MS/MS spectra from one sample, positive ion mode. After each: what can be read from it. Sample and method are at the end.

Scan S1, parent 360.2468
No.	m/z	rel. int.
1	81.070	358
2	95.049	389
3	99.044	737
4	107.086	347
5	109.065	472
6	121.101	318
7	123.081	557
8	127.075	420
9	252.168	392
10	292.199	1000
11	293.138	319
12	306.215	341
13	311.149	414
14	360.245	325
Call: Best ion formula, uncertain: C19H35O6+. What was isolated is the M+1 isotope of that ion. Elutes at 7.7 min.

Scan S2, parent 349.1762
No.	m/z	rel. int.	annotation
1	93.071	58
2	107.087	78
3	123.082	122
4	229.134	66	C14H17N2O+
5	243.113	57	C14H15N2O2+
6	243.139	63	C16H19O2+
7	257.129	903	C15H17N2O2+ (loss of C3H8O3)
8	271.133	61	C17H19O3+ (loss of CH6N2O2)
9	285.123	1000	C16H17N2O3+ (loss of C2H8O2)
10	285.186	65
11	303.159	70
12	317.149	439	C17H21N2O4+ (loss of CH4O)
13	331.153	71
14	331.190	114
Call: C18H25N2O5+; most likely C18H24N2O5 as [M+H]+. No structure assigned. Elutes at 7.1 min.

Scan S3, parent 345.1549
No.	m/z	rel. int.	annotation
1	83.049	198	C5H7O+
2	95.086	91	C7H11+
3	97.065	129	C6H9O+
4	101.060	1000	C5H9O2+
5	109.065	97	C7H9O+
6	111.044	689	C6H7O2+
7	115.075	268	C6H11O2+
8	123.081	87	C8H11O+
9	129.055	947	C6H9O3+
10	143.070	145	C7H11O3+
11	161.081	125	C7H13O4+
12	285.149	114
13	299.165	106
14	327.159	198
Call: C16H25O8+; most likely C16H24O8 as [M+H]+. No structure assigned. Elutes at 6.8 min.

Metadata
Source given for the study: environmental samples
MS platform: Q Exactive
Preparation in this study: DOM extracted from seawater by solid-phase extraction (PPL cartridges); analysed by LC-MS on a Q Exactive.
Method: Q Exactive LC-MS
Material: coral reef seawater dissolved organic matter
Setting: coral reef
Extract: solid-phase extraction (PPL)
Dataset: DOM - Curacao Coral Reef
